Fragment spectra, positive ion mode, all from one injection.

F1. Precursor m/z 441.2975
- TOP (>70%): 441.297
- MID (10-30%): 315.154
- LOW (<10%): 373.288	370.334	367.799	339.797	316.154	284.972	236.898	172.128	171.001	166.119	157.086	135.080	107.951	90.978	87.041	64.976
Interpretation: Best ion formula, uncertain: C26H42NaO4+. The call may need more than this one scan.

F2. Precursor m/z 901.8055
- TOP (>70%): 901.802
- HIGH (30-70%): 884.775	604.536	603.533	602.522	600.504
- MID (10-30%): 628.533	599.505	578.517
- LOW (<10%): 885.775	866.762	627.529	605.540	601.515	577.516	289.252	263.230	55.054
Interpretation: Neutral losses: NH3 to 884.775. By mass alone: 55.054 C4H7+. Formula: undetermined. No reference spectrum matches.

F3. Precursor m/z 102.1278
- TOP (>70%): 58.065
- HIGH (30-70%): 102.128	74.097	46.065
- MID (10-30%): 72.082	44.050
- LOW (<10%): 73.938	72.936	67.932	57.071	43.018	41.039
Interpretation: Likely Triethylamine, CCN(CC)CC (C6H15N, [M+H]+). (p = 0.80).
Assigned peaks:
- 102.128 precursor
- 74.097 C4H12N+ loss of C2H4
- 72.082 C4H10N+ loss of C2H6
- 58.065 C3H8N+ loss of C3H8
- 46.065 C2H8N+ loss of C4H8
- 44.050 C2H6N+ loss of C4H10
- 41.039 C3H5+ loss of C3H11N
Ranked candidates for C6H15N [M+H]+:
- 0.80 Triethylamine, CCN(CC)CC
- 0.20 none of these

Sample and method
Sample origin: Homo sapiens
Acquired on: 6545 Q-TOF LC/MS
Data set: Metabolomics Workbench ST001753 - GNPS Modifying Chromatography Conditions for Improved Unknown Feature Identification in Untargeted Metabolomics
